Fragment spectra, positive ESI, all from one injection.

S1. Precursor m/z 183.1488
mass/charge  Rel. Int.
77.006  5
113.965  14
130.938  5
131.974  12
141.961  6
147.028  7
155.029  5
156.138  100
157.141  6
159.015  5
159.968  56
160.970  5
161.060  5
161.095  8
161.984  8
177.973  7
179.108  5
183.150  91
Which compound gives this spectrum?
C10H19N2O+; most likely C10H18N2O as [M+H]+. No structure assigned. A better scan would help confirm this. (p = 0.86). Observed at 142 s.
Peaks:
183.150 C10H19N2O+ (precursor)
156.138 C9H18NO+ loss of HCN

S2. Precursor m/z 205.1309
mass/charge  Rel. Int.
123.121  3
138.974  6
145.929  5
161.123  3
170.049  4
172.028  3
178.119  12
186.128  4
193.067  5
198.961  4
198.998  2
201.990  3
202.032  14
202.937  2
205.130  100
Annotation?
Ion formula C10H18N2NaO+; adduct and structure open. This ion alone may not settle the call. Observed at 142 s.

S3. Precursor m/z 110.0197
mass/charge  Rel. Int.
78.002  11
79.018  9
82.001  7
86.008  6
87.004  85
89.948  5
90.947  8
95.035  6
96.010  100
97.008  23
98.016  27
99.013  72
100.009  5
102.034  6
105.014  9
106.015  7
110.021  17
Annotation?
Likely magnesium adduct ion: MgC2H7O2Na+. A better scan would help confirm this. (p = 0.77). Observed at 185 s.

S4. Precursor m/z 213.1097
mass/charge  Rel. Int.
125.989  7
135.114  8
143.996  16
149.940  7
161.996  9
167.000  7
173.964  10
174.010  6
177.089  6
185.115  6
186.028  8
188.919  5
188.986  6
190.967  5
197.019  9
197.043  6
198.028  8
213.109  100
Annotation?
Mass differences fit CO to 185.115, 2 H2O to 177.089. Formula: undetermined. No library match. Observed at 139 s.

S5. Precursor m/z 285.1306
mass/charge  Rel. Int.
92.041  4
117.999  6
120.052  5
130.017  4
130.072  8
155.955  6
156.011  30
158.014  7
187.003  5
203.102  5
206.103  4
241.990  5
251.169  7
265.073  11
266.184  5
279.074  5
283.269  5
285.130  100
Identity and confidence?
Tentative composition C12H22NaO6+. This ion alone may not settle the call. Observed at 131 s.

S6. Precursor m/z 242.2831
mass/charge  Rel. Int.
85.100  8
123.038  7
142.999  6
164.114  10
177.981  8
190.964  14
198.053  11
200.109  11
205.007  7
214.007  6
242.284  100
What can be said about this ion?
Tentative composition C16H36N+. A better scan would help confirm this. Observed at 193 s.

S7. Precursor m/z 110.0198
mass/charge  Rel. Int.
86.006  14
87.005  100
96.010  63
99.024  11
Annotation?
Likely magnesium adduct ion: MgC2H7O2Na+. A better scan would help confirm this. (p = 0.80). Observed at 140 s.

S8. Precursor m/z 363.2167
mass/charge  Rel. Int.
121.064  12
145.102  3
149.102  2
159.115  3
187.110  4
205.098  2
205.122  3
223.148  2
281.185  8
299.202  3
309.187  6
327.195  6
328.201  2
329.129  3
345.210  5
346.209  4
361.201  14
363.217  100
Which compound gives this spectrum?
Ion formula C21H31O5+; adduct and structure open. Observed at 152 s.

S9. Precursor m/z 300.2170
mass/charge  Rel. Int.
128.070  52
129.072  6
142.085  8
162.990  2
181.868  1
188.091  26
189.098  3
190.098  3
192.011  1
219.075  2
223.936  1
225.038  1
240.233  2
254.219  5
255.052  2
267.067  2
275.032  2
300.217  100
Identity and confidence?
C16H30NO4+; most likely C16H29NO4 as [M+H]+. No structure assigned. A better scan would help confirm this. (p = 0.78). Observed at 157 s.
Peaks:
300.217 C16H30NO4+ (precursor)
188.091 C8H14NO4+ loss of C8H16
142.085 C7H12NO2+ loss of C9H18O2
128.070 C6H10NO2+ loss of C10H20O2

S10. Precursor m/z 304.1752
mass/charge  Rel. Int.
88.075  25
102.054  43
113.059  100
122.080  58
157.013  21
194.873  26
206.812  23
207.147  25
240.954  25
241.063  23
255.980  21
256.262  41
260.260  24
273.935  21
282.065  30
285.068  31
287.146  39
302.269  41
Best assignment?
Tentative composition C14H26NO6+. Observed at 181 s.

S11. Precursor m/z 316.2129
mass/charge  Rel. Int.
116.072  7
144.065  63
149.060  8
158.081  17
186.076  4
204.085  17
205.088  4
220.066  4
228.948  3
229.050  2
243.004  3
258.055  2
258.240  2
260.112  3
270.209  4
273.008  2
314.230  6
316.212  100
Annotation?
C16H30NO5+; most likely C16H29NO5 as [M+H]+. No structure assigned. (p = 0.82). Observed at 150 s.
Peaks:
316.212 C16H30NO5+ (precursor)
204.085 C8H14NO5+ loss of C8H16
186.076 C8H12NO4+ loss of C8H18O
158.081 C7H12NO3+ loss of C9H18O2
149.060 C9H9O2+ loss of C7H21NO3
144.065 C6H10NO3+ loss of C10H20O2

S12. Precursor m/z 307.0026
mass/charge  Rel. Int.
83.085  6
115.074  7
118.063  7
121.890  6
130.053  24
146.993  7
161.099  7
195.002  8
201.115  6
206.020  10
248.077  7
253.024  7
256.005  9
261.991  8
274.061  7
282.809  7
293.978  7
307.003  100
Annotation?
Ion formula C10H9ClN4NaO2S+; adduct and structure open. This ion alone may not settle the call. Observed at 128 s.

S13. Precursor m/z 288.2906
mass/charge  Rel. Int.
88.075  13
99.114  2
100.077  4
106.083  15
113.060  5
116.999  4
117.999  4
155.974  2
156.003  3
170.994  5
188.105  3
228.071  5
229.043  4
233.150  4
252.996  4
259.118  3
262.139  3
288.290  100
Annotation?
Tentative composition C17H38NO2+. Observed at 184 s.

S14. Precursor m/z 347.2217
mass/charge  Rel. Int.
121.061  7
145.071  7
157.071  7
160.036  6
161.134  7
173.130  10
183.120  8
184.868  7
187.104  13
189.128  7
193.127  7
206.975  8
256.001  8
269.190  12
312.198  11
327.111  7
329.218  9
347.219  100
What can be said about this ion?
Tentative composition C21H31O4+. Observed at 160 s.

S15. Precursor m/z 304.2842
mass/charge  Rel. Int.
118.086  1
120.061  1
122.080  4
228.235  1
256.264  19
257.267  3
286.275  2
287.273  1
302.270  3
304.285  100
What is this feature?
Tentatively N,N-bis(2-hydroxyethyl)tridecan-1-amine oxide, CCCCCCCCCCCCC[N+]([O-])(CCO)CCO or a related isomer (C17H37NO3, [M+H]+). Class: Organonitrogen compounds. (p = 0.52). Observed at 191 s.
Chance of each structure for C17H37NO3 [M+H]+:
0.40 N,N-bis(2-hydroxyethyl)tridecan-1-amine oxide, CCCCCCCCCCCCC[N+]([O-])(CCO)CCO
0.60 other
Peaks:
304.285 C17H38NO3+ (precursor)
286.275 C17H36NO2+ loss of H2O
256.264 C16H34NO+ loss of CH4O2
122.080 C4H12NO3+ loss of C13H26
118.086 C5H12NO2+ loss of C12H26O

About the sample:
Sample origin: Mus musculus
Instrument: Bruker impact HD (Q-TOF)
Time: embryonic day 17.5
Title: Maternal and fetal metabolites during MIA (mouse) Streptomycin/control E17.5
